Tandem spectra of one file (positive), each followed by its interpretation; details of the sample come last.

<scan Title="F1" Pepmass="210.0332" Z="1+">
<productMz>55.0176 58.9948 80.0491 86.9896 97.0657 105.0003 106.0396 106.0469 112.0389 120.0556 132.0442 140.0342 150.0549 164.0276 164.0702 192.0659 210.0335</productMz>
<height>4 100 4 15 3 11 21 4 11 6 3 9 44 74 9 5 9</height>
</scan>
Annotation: [M+H]+ of C8H7N3O2S; best candidate, uncertain: 2-pyrazin-2-yl-4,5-dihydro-1,3-thiazole-4-carboxylic acid, O=C(O)C1CSC(c2cnccn2)=N1. Likely class: Carboxylic acids and derivatives. Confidence 0.67. Retention time: 202 s.
Ranked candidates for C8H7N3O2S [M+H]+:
2-pyrazin-2-yl-4,5-dihydro-1,3-thiazole-4-carboxylic acid, O=C(O)C1CSC(c2cnccn2)=N1, p=0.67
2-pyrimidin-2-yl-4,5-dihydro-1,3-thiazole-4-carboxylic acid, O=C(O)C1CSC(c2ncccn2)=N1, p=0.05
2-pyrimidin-5-yl-4,5-dihydro-1,3-thiazole-5-carboxylic acid, O=C(O)C1CN=C(c2cncnc2)S1, p=0.04
something else, p=0.24
Annotated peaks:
58.9948: C2H3S+
80.0491: C5H6N+
86.9896: C3H3OS+
105.0003: C3H5O2S+
106.0396: C5H4N3+
112.0389: C5H6NO2+ (C3H2N2S lost)
120.0556: C6H6N3+ (C2H2O2S lost)
150.0549: C8H8NO2+ (N2S lost)
164.0276: C7H6N3S+ (CH2O2 lost)
210.0335: precursor

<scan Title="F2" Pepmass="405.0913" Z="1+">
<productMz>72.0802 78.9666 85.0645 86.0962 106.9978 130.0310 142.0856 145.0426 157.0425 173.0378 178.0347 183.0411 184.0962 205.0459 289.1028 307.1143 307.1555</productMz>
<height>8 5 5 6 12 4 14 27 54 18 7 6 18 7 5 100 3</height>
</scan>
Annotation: Likely CSSCCNC(=O)CCNC(=O)C(O)C(C)(C)COP(=O)(O)O (C12H25N2O7PS2, [M+H]+). Confidence 0.74. Retention time: 209 s.
Ranked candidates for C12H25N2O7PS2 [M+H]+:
CSSCCNC(=O)CCNC(=O)C(O)C(C)(C)COP(=O)(O)O, p=0.74
something else, p=0.26
Annotated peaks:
72.0802: C4H10N+
78.9666: CH3S2+
85.0645: C5H9O+
86.0962: C5H12N+
142.0856: C7H12NO2+
145.0426: C5H9N2OS+
157.0425: C6H9N2OS+
173.0378: C6H9N2O2S+
183.0411: C5H12O5P+ (piece *C(O)C(C)(C)COP(=O)(O)O)
184.0962: C9H14NO3+
307.1143: C12H23N2O3S2+ (piece *CC(C)(C)C(O)C(=O)NCCC(=O)NCCSSC)

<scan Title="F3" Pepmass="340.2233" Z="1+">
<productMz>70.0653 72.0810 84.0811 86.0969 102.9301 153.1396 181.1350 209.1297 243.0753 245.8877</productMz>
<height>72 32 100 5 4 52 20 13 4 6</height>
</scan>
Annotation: Likely formula C17H29N3O4 ([M+H]+, ion C17H30N3O4+). Confidence 0.75. Retention time: 214 s.
Annotated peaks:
70.0653: C4H8N+
72.0810: C4H10N+
84.0811: C5H10N+
86.0969: C5H12N+

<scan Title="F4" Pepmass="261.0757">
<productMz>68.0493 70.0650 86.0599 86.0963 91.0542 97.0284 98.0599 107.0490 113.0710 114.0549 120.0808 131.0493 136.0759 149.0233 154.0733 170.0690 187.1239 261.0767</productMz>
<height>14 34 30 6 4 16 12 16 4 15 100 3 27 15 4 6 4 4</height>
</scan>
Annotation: Low-mass fragments fit 114.0549 C5H8NO2+, 107.0490 C7H7O+, 98.0599 C5H8NO+, 97.0284 C5H5O2+, 86.0963 C5H12N+, 86.0599 C4H8NO+, 70.0650 C4H8N+, 68.0493 C4H6N+. Commonly read as 70.0650 (proline immonium), though other structures fit. Formula: undetermined. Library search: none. Retention time: 214 s.

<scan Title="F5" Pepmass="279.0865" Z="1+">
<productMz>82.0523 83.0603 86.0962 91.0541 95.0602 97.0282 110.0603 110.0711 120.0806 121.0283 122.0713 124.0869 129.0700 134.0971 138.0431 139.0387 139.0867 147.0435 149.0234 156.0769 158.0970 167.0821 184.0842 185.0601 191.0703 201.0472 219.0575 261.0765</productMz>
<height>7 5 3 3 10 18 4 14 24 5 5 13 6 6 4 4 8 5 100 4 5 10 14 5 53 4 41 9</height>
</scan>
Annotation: Low-mass fragments fit 139.0867 C7H11N2O+, 129.0700 C10H9+, 124.0869 C6H10N3+, 122.0713 C6H8N3+, 120.0806 C8H10N+, 110.0711 C5H8N3+, 97.0282 C5H5O2+, 95.0602 C5H7N2+, 83.0603 C4H7N2+. Commonly read as 120.0806 (phenylalanine immonium), though other structures fit. Formula: undetermined. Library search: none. Retention time: 214 s.

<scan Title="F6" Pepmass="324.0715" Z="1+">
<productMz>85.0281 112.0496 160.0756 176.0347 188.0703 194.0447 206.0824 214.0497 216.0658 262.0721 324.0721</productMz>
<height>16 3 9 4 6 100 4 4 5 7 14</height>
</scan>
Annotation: Likely formula C14H13NO8 ([M+H]+, ion C14H14NO8+). Confidence 0.89. Retention time: 205 s.
Ranked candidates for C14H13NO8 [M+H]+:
O=C(O)CCC(C(=O)O)N1Cc2c(C(=O)O)cc(O)cc2C1=O (in silico), p=0.21
something else, p=0.79
Annotated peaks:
85.0281: C4H5O2+
160.0756: C10H10NO+
176.0347: C9H6NO3+
188.0703: C11H10NO2+
194.0447: C9H8NO4+
216.0658: C12H10NO3+
324.0721: precursor

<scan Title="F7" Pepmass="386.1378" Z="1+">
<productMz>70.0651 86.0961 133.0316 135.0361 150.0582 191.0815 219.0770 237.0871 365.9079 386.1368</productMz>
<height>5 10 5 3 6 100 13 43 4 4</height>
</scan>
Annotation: Low-mass fragments fit 86.0961 C5H12N+, 70.0651 C4H8N+. Formula: undetermined. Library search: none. Retention time: 220 s.

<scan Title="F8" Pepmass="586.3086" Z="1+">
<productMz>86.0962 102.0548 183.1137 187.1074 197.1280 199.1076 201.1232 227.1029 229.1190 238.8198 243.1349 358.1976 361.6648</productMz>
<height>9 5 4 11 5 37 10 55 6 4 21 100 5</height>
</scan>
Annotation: Likely formula C26H43N5O10 ([M+H]+, ion C26H44N5O10+). Confidence 0.74. Retention time: 220 s.
Ranked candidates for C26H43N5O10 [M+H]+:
CCC(C)C(NC(=O)C(N)CC(=O)O)C(=O)N1CCCC1C(=O)NC(CCC(=O)O)C(=O)NC(CC(C)C)C(=O)O (in silico), p=0.09
CC(C)CC(NC(=O)C(CCC(=O)O)NC(=O)C1CCCN1C(=O)C(CCC(=O)O)NC(=O)C(N)C(C)C)C(=O)O (in silico), p=0.07
something else, p=0.84
Annotated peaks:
86.0962: C5H12N+
102.0548: C4H8NO2+
187.1074: C8H15N2O3+
197.1280: C10H17N2O2+
199.1076: C9H15N2O3+
201.1232: C9H17N2O3+
227.1029: C10H15N2O4+
358.1976: C16H28N3O6+

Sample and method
Organism: Amycolatopsis japonicum
MS platform: Orbitrap ID-X
Preparation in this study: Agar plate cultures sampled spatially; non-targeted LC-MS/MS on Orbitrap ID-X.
Run details: setting: agar plate
Data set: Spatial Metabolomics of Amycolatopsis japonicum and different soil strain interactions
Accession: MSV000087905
